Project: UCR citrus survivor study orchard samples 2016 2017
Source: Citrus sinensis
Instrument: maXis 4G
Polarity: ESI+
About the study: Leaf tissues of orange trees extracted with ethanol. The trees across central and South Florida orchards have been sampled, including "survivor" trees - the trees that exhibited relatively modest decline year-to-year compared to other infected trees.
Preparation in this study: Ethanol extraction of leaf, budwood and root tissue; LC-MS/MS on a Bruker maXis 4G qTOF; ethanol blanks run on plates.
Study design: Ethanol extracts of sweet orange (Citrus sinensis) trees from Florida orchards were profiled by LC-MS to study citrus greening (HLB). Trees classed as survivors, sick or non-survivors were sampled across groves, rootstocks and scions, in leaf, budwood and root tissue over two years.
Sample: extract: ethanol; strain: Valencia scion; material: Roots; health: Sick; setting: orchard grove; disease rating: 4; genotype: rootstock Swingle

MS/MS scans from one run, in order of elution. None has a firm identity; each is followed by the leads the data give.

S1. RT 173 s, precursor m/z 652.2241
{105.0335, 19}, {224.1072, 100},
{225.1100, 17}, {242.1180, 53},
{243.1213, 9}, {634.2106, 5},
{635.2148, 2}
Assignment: Tentative composition C30H38NO15+. Confidence 0.57.
Peak formulas, by exact mass: m/z 105.0335 C7H5O+ | m/z 224.1072 C15H14NO+ | m/z 242.1180 C15H16NO2+

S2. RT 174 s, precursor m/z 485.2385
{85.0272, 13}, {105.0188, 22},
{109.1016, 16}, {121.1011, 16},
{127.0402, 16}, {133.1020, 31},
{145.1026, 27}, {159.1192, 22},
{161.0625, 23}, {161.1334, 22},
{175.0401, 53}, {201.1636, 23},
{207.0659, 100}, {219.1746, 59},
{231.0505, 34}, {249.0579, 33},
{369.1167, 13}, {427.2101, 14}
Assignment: Ion C24H37O10+, likely [M+H]+ of C24H36O10; structure open. Likely class: Prenol lipids. Confidence 0.80.
Peak formulas, by exact mass: m/z 105.0188 C3H5O4+ | m/z 109.1016 C8H13+ | m/z 121.1011 C9H13+ | m/z 133.1020 C10H13+ | m/z 161.1334 C12H17+ | m/z 175.0401 C10H7O3+ | m/z 201.1636 C15H21+ | m/z 207.0659 C11H11O4+ | m/z 219.1746 C15H23O+ | m/z 231.0505 C9H11O7+

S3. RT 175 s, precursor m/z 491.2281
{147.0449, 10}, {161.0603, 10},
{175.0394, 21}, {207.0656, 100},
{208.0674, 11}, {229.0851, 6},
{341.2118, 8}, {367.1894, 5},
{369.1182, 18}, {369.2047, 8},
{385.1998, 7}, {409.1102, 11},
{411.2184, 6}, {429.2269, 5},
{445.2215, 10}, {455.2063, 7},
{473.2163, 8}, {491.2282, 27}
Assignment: Tentative composition C26H35O9+. Confidence 0.81.
Peak formulas, by exact mass: m/z 147.0449 C9H7O2+ | m/z 161.0603 C10H9O2+ | m/z 175.0394 C10H7O3+ | m/z 207.0656 C11H11O4+ | m/z 341.2118 C22H29O3+ | m/z 369.1182 C17H21O9+ | m/z 429.2269 C25H33O6+ loss of CH2O3 | m/z 445.2215 C25H33O7+ loss of CH2O2 | m/z 455.2063 C26H31O7+ loss of 2 H2O | m/z 473.2163 C26H33O8+ loss of H2O | m/z 491.2282 precursor

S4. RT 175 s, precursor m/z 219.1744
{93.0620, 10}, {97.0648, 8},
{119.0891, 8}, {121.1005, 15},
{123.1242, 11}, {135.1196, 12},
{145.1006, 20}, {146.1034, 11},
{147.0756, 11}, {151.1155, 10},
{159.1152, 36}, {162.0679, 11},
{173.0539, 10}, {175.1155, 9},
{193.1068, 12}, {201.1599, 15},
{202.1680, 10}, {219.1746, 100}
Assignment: Ion formula C15H23O+; adduct and structure open.

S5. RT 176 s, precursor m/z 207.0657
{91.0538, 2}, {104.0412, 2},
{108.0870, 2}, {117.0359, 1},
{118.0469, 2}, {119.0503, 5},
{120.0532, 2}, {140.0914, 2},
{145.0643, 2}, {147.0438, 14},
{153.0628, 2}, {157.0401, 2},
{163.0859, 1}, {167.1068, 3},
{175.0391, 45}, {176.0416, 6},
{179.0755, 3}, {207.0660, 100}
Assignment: [M+H-H2O]+ of C11H12O5, probably Sinapic acid, COc1cc(C=CC(=O)O)cc(OC)c1O. A better scan would help confirm this. Confidence 0.83.
Peak formulas, by exact mass: m/z 91.0538 C7H7+ benzyl/tropylium | m/z 145.0643 C10H9O+ loss of CH2O3 | m/z 147.0438 C9H7O2+ coumaroyl acylium | m/z 175.0391 C10H7O3+ loss of CH4O | m/z 207.0660 precursor
Chance of each structure for C11H12O5 [M+H-H2O]+: Sinapic acid, COc1cc(C=CC(=O)O)cc(OC)c1O 0.83 | none of these 0.17

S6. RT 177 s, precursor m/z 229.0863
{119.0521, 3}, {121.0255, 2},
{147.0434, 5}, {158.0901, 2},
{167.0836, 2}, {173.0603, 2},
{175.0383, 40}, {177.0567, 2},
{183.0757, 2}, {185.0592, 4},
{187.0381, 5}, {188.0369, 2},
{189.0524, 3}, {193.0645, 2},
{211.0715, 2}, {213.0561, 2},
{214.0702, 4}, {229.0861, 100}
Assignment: Ion C14H13O3+, likely [M+H]+ of C14H12O3; structure open. Confidence 0.89.
Peak formulas, by exact mass: m/z 147.0434 C9H7O2+ loss of C5H6O | m/z 173.0603 C11H9O2+ loss of C3H4O | m/z 175.0383 C10H7O3+ loss of C4H6 | m/z 185.0592 C12H9O2+ loss of C2H4O | m/z 193.0645 C14H9O+ loss of 2 H2O | m/z 229.0861 precursor
Chance of each structure: Marmesin, CC(C)(O)C1Cc2cc3ccc(=O)oc3cc2O1 as [M+H-H2O]+ 0.07 | CC1(C)Oc2ccc3ccc(=O)oc3c2CC1O as [M+H-H2O]+ 0.05 | angenomalin, C=C(C)C1Cc2c(ccc3ccc(=O)oc23)O1 as [M+H]+ 0.04 | 2-prop-1-en-2-yl-2,3-dihydrofuro[2,3-g]chromen-6-one, C=C(C)C1Cc2cc3oc(=O)ccc3cc2O1 as [M+H]+ 0.03 | none of these 0.81

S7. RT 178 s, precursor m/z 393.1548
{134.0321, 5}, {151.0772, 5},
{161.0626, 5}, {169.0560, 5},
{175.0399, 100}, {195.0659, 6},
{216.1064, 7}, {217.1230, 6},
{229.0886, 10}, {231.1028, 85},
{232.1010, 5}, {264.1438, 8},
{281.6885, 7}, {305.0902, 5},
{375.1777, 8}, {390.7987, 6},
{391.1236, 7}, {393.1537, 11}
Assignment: Ion C20H25O8+, likely [M+H]+ of C20H24O8; structure open. Confidence 0.84.
Peak formulas, by exact mass: m/z 175.0399 C10H7O3+ | m/z 195.0659 C10H11O4+ | m/z 217.1230 C14H17O2+ | m/z 231.1028 C14H15O3+ | m/z 393.1537 precursor

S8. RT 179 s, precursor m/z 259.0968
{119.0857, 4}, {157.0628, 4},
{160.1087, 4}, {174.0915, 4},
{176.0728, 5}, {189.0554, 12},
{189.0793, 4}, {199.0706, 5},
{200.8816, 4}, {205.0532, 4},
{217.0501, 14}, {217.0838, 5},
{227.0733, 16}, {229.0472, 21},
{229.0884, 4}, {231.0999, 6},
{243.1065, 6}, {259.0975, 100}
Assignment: Tentative composition C15H15O4+.

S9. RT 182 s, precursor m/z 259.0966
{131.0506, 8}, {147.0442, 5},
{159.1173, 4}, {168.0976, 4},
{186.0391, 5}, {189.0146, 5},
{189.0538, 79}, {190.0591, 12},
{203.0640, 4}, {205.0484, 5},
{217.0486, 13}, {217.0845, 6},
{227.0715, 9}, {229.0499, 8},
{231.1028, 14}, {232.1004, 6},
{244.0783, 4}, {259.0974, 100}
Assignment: Ion C15H15O4+, likely [M+H]+ of C15H14O4; structure open.

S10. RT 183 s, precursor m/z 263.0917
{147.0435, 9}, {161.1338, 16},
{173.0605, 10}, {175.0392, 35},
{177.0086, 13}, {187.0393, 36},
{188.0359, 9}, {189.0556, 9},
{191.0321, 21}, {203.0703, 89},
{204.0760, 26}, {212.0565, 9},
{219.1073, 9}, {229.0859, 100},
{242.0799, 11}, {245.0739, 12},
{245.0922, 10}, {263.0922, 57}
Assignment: Ion formula C14H15O5+; adduct and structure open.

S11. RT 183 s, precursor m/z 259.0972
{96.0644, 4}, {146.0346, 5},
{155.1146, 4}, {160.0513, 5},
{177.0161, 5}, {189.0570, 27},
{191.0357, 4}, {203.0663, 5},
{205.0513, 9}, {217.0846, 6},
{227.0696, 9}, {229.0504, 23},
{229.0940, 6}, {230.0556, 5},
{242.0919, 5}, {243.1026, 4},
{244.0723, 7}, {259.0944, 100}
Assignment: Losses from the precursor: C5H8 to 191.0357.

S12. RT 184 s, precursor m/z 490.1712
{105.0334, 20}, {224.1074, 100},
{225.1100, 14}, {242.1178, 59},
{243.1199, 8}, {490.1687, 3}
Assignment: Tentative composition C24H28NO10+. Confidence 0.77.
Peak formulas, by exact mass: m/z 105.0334 C7H5O+ | m/z 224.1074 C15H14NO+ | m/z 242.1178 C15H16NO2+ | m/z 490.1687 precursor

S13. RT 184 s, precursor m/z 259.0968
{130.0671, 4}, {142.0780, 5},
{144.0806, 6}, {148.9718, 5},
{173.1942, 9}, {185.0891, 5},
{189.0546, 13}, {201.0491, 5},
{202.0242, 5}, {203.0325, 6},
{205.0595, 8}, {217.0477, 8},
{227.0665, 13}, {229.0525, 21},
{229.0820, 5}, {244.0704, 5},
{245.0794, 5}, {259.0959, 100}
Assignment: Tentative composition C15H15O4+.

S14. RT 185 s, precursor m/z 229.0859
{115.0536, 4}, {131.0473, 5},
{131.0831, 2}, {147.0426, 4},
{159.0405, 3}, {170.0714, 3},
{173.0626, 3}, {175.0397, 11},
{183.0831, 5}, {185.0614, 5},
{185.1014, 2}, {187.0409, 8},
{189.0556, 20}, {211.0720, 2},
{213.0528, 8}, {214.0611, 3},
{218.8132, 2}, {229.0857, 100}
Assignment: Ion formula C14H13O3+; adduct and structure open.

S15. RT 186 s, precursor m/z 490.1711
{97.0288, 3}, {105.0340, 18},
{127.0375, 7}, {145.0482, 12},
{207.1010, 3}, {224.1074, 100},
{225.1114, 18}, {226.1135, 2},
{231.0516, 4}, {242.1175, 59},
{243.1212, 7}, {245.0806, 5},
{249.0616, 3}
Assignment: Tentative composition C24H28NO10+. Confidence 0.77.
Peak formulas, by exact mass: m/z 105.0340 C7H5O+ | m/z 224.1074 C15H14NO+ | m/z 242.1175 C15H16NO2+ | m/z 245.0806 C14H13O4+

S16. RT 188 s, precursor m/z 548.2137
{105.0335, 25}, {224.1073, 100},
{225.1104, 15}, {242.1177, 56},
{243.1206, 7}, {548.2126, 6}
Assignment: Tentative composition C27H34NO11+. A better scan would help confirm this. Confidence 0.80.
Peak formulas, by exact mass: m/z 105.0335 C7H5O+ | m/z 224.1073 C15H14NO+ | m/z 242.1177 C15H16NO2+ | m/z 548.2126 precursor
Chance of each structure for C27H33NO11 [M+H]+: C=Cc1ccc(C=Nc2ccc(OC3OC(CO)C(OC4OC(CO)C(O)C(O)C4O)C(O)C3O)cc2)cc1 0.12 | none of these 0.88

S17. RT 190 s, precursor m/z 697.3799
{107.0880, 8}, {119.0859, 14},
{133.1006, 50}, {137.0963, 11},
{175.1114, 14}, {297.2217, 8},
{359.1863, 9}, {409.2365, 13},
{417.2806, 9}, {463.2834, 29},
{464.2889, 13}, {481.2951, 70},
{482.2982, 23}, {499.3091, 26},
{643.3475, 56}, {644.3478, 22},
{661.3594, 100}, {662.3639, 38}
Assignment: Tentative composition C36H57O13+. A better scan would help confirm this. Confidence 0.83.
Peak formulas, by exact mass: m/z 119.0859 C9H11+ | m/z 133.1006 C10H13+ | m/z 137.0963 C9H13O+ | m/z 175.1114 C12H15O+ | m/z 297.2217 C21H29O+ | m/z 359.1863 C21H27O5+ | m/z 643.3475 C36H51O10+ loss of 3 H2O | m/z 661.3594 C36H53O11+ loss of 2 H2O

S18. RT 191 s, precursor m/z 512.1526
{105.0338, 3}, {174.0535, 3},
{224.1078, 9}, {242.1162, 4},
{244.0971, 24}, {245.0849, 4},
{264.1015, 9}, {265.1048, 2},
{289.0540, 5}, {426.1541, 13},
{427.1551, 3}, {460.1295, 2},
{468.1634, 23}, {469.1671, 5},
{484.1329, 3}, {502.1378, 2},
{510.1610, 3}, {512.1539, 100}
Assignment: Ion C24H27NNaO10+, likely [M+Na]+ of C24H27NO10; structure open. Confidence 0.76.
Peak formulas, by exact mass: m/z 105.0338 C7H5O+ | m/z 174.0535 C8H9NNaO2+ | m/z 224.1078 C15H14NO+ | m/z 242.1162 C13H17NNaO2+ | m/z 244.0971 C14H14NO3+ | m/z 264.1015 C17H14NO2+ | m/z 289.0540 C9H14NaO9+ | m/z 468.1634 C23H27NNaO8+ loss of CO2 | m/z 512.1539 precursor

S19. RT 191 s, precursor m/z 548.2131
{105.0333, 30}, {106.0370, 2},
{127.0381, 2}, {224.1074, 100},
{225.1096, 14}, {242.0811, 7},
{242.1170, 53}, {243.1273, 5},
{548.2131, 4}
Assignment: Tentative composition C27H34NO11+. A better scan would help confirm this. Confidence 0.81.
Peak formulas, by exact mass: m/z 105.0333 C7H5O+ | m/z 224.1074 C15H14NO+ | m/z 242.0811 C14H12NO3+ | m/z 242.1170 C15H16NO2+ | m/z 548.2131 precursor
Chance of each structure for C27H33NO11 [M+H]+: C=Cc1ccc(C=Nc2ccc(OC3OC(CO)C(OC4OC(CO)C(O)C(O)C4O)C(O)C3O)cc2)cc1 0.12 | none of these 0.88

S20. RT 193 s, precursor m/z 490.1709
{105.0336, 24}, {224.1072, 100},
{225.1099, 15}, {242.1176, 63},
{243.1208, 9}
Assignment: Tentative composition C24H28NO10+. Confidence 0.77.
Peak formulas, by exact mass: m/z 105.0336 C7H5O+ | m/z 224.1072 C15H14NO+ | m/z 242.1176 C15H16NO2+

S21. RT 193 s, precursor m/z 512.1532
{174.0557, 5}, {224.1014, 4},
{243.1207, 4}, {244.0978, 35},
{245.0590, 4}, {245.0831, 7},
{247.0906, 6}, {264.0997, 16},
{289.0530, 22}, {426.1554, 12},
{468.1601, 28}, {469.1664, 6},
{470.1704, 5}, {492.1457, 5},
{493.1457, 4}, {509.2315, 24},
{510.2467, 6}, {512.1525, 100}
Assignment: Ion C24H27NNaO10+, likely [M+Na]+ of C24H27NO10; structure open. A better scan would help confirm this. Confidence 0.72.
Peak formulas, by exact mass: m/z 174.0557 C10H8NO2+ | m/z 243.1207 C10H20NaO5+ | m/z 244.0978 C14H14NO3+ | m/z 245.0590 C17H9O2+ | m/z 245.0831 C17H11NO+• | m/z 264.0997 C15H15NNaO2+ | m/z 289.0530 C9H14NaO9+ | m/z 426.1554 C23H24NO7+ loss of CH3NaO3 | m/z 512.1525 precursor

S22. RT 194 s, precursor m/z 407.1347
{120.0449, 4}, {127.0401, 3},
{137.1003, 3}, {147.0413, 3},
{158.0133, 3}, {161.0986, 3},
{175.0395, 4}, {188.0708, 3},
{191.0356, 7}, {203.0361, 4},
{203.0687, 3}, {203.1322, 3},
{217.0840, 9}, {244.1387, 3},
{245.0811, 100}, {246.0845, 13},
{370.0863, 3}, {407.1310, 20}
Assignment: Ion C20H23O9+, likely [M+H]+ of C20H22O9; structure open. Confidence 0.83.
Peak formulas, by exact mass: m/z 245.0811 C14H13O4+ | m/z 407.1310 precursor

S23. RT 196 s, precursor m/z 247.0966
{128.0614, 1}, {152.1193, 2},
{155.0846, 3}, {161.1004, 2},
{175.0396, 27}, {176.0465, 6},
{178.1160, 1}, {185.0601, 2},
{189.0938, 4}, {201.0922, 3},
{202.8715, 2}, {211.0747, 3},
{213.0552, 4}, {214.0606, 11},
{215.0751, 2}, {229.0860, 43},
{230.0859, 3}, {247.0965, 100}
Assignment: [M+H]+ of C14H14O4; best candidate, uncertain: Marmesin, CC(C)(O)C1Cc2cc3ccc(=O)oc3cc2O1. Likely class: Coumarins and derivatives. Confidence 0.62.
Peak formulas, by exact mass: m/z 175.0396 C10H7O3+ loss of C4H8O | m/z 176.0465 C10H8O3+• | m/z 185.0601 C12H9O2+ loss of C2H6O2 | m/z 201.0922 C13H13O2+ loss of CH2O2 | m/z 211.0747 C14H11O2+ loss of 2 H2O | m/z 213.0552 C13H9O3+ loss of CH6O | m/z 229.0860 C14H13O3+ loss of H2O | m/z 247.0965 precursor
Chance of each structure for C14H14O4 [M+H]+: Marmesin, CC(C)(O)C1Cc2cc3ccc(=O)oc3cc2O1 0.62 | Aegelinol, CC1(C)Oc2cc3oc(=O)ccc3cc2CC1O 0.09 | CC(C)(O)C1COc2cc3oc(=O)ccc3cc21 0.03 | none of these 0.26

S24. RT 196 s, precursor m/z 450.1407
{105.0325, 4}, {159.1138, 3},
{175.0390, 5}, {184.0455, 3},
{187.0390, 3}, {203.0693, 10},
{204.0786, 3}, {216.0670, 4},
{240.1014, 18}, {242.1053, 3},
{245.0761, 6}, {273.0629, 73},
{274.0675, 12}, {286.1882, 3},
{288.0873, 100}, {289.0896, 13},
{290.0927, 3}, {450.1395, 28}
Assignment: Ion C21H24NO10+, likely [M+H]+ of C21H23NO10; structure open. Confidence 0.89.
Peak formulas, by exact mass: m/z 175.0390 C10H7O3+ | m/z 240.1014 C15H14NO2+ | m/z 273.0629 C14H11NO5+• | m/z 288.0873 C15H14NO5+ | m/z 450.1395 precursor

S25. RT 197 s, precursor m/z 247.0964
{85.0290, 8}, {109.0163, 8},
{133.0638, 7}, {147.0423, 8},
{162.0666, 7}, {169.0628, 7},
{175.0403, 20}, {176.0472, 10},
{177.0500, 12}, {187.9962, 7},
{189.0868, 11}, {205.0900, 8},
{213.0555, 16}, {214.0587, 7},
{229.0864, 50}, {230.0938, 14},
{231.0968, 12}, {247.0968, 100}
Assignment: Ion C14H15O4+, likely [M+H]+ of C14H14O4; structure open.
